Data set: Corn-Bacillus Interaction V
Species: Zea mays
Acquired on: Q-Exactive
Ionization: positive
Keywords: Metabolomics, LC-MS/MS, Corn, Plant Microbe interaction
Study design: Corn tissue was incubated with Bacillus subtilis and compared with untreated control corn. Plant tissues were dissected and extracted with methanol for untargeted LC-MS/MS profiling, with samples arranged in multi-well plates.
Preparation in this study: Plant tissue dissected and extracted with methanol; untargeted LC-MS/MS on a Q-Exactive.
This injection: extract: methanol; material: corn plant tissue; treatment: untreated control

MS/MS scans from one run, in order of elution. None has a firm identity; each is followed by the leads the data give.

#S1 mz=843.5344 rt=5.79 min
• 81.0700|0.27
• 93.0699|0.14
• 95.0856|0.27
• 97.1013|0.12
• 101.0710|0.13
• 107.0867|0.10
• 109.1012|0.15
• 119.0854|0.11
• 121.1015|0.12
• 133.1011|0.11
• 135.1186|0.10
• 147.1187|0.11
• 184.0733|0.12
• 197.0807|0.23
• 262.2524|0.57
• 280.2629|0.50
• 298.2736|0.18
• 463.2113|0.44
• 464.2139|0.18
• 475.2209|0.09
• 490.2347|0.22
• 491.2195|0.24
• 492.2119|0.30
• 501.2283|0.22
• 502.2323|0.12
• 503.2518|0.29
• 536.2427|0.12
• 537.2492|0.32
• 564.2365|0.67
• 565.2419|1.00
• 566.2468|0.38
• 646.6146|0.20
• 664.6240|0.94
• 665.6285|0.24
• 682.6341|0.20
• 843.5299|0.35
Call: Fragments with one fitting formula: 109.1012 C8H13+, 95.0856 C7H11+, 81.0700 C6H9+.

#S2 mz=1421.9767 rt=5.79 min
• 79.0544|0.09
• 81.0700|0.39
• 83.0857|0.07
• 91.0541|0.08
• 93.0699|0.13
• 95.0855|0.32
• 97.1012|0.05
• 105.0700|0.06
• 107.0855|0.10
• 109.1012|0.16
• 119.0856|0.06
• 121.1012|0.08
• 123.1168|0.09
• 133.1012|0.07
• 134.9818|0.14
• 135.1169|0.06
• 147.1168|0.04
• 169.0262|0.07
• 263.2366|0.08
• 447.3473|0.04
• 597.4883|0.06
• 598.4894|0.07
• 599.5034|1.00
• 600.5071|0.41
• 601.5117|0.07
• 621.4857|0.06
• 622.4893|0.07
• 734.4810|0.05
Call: Best ion formula, uncertain: C80H143O16P2+. Another ion of the same compound would help confirm this. Much of the strong signal is not assigned to this ion.

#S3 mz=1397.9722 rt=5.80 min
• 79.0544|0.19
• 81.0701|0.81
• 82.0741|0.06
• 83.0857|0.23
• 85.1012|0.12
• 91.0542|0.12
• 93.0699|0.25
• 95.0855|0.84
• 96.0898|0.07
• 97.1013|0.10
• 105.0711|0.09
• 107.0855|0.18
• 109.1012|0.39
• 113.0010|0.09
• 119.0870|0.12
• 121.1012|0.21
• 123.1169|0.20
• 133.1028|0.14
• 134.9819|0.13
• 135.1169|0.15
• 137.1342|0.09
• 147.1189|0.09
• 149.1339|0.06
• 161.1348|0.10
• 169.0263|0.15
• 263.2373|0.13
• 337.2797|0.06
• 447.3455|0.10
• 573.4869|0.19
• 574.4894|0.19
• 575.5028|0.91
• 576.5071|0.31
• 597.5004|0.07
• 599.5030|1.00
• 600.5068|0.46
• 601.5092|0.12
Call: Fragments with one fitting formula: 109.1012 C8H13+, 95.0855 C7H11+, 81.0701 C6H9+.

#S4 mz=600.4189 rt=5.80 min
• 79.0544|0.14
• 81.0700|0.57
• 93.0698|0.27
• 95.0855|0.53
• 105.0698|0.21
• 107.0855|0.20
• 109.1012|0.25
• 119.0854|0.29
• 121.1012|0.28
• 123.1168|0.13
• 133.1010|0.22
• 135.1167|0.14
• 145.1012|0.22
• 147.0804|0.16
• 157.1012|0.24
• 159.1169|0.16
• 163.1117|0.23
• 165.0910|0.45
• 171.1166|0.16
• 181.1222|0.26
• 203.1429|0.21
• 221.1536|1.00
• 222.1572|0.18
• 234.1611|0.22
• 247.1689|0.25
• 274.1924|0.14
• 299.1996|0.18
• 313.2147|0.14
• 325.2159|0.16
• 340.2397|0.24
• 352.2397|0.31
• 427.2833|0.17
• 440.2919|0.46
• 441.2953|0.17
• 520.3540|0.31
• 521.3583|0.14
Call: Tentative formulas, best first: C36H59NO4P+ (100% of fragment height). Fragments with one fitting formula: 119.0854 C9H11+, 95.0855 C7H11+, 81.0700 C6H9+.

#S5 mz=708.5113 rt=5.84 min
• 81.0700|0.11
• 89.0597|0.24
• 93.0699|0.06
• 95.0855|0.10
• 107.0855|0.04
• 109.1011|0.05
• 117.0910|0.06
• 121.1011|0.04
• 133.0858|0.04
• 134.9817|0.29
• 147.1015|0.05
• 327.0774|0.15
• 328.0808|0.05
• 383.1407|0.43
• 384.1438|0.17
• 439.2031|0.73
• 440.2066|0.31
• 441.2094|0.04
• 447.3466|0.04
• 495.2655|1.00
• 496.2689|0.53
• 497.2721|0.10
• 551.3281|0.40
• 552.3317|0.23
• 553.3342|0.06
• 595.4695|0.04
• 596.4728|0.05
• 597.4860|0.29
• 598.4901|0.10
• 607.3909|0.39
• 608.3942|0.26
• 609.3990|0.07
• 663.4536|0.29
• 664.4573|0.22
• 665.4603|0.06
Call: Tentative formulas, best first: C37H76NO7P2+ (92% of fragment height). Neutral losses: C2H7N to 663.4536. Fragments with one fitting formula: 95.0855 C7H11+, 89.0597 C4H9O2+, 81.0700 C6H9+. Often a marker: 89.0597 (polyethylene glycol unit); isomers are possible.

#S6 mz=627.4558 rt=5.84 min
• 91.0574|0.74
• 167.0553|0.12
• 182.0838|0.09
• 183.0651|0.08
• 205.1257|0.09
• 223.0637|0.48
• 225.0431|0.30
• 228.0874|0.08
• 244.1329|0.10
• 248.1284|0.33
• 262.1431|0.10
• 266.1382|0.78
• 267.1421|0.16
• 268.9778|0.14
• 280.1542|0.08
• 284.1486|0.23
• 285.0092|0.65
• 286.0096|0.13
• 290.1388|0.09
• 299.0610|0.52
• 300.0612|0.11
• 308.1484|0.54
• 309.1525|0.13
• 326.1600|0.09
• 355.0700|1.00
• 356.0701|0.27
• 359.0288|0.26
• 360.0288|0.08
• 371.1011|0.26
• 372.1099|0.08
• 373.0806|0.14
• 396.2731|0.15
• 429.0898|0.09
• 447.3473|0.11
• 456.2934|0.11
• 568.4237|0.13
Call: Reads as siloxane background ion.

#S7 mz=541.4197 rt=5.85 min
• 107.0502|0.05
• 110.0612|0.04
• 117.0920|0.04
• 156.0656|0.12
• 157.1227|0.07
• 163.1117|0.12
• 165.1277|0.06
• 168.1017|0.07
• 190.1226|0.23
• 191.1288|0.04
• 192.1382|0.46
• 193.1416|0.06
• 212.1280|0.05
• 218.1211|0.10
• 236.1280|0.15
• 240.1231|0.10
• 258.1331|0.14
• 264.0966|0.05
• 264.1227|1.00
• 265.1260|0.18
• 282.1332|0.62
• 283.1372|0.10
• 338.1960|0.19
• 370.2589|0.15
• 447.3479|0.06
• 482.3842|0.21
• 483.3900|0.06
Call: Fragments with one fitting formula: 165.1277 C11H17O+, 157.1227 C9H17O2+.

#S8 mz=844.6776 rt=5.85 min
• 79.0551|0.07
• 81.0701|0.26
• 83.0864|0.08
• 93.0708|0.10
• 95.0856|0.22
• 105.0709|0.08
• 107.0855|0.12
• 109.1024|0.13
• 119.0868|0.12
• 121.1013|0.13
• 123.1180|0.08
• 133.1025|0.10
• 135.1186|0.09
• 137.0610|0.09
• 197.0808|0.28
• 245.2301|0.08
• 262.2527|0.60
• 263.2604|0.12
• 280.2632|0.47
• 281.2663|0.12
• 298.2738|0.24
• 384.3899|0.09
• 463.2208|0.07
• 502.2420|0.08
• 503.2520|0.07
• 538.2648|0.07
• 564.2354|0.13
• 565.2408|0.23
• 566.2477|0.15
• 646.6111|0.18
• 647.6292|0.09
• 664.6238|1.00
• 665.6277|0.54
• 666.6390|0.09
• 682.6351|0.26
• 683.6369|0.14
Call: Fragments with one fitting formula: 121.1013 C9H13+, 95.0856 C7H11+, 81.0701 C6H9+.

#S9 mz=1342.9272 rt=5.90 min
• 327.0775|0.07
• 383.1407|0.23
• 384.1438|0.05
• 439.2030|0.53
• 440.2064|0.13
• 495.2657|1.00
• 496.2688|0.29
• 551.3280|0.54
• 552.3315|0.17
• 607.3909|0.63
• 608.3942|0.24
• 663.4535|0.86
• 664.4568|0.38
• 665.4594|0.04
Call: Best ion formula, uncertain: C84H130NO8P2+. Another ion of the same compound would help confirm this. Much of the strong signal is not assigned to this ion.

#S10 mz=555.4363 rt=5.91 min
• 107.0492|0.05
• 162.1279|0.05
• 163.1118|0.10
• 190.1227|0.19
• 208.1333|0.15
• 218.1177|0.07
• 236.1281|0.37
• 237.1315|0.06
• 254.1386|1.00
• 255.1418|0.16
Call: Best ion formula, uncertain: C31H59N2O6+.

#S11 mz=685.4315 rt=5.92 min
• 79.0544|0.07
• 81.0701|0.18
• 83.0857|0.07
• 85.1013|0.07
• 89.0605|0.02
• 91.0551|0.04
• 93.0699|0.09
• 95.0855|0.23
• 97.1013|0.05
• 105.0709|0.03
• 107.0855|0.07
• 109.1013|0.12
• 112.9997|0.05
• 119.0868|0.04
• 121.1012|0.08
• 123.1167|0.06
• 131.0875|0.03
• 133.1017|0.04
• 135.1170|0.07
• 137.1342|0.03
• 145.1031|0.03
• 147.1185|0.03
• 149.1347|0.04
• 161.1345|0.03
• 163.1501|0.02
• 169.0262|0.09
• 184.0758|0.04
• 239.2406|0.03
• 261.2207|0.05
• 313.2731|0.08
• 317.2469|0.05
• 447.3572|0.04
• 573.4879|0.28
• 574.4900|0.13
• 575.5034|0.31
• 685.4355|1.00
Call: Best ion formula, uncertain: C42H63NaO4P+. Another ion of the same compound would help confirm this.

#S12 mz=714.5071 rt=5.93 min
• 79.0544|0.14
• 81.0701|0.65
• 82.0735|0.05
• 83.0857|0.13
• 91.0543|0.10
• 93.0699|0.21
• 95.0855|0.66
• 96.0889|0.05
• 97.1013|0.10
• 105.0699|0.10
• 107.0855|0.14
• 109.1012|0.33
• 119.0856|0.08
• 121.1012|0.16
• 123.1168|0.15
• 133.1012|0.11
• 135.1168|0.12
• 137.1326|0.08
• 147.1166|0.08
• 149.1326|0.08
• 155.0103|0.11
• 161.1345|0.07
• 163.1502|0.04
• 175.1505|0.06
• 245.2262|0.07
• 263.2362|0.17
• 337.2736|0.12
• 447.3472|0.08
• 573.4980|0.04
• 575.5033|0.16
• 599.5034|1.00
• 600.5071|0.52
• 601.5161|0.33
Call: Best ion formula, uncertain: C39H73NO8P+.

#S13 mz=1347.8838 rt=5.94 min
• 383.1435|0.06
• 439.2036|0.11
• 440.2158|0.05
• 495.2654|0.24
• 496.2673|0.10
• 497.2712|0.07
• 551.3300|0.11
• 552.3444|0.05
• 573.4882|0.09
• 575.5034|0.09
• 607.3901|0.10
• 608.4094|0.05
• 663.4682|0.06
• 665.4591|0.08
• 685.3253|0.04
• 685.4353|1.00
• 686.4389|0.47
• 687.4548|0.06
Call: Best ion formula, uncertain: C84H126NaO8P2+. Another ion of the same compound would help confirm this. Much of the strong signal is not assigned to this ion.

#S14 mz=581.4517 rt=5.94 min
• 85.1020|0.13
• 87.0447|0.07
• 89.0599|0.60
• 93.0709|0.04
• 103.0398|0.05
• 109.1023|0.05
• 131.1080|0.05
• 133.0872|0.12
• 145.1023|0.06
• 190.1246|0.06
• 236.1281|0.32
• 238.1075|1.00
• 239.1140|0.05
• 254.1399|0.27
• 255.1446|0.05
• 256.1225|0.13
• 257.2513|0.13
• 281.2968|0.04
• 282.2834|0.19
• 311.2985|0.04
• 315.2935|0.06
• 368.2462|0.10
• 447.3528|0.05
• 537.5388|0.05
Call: Best ion formula, uncertain: C36H62NaO4+. This spectrum alone may not be enough to confirm it. Much of the strong signal is not assigned to this ion.

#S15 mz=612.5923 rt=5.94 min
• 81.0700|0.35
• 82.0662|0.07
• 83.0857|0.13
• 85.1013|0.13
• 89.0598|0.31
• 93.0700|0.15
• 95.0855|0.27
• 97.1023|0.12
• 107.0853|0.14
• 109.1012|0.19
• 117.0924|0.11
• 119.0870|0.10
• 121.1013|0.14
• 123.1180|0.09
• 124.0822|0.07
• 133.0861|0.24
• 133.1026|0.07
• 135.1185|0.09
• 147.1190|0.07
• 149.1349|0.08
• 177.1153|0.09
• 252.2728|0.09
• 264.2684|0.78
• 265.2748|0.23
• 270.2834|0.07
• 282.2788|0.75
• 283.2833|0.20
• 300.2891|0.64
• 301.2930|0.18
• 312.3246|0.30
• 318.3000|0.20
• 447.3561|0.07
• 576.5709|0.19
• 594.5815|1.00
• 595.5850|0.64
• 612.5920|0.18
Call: Probably Cer 38:0;O3, C38H77NO4, as [M+H]+.
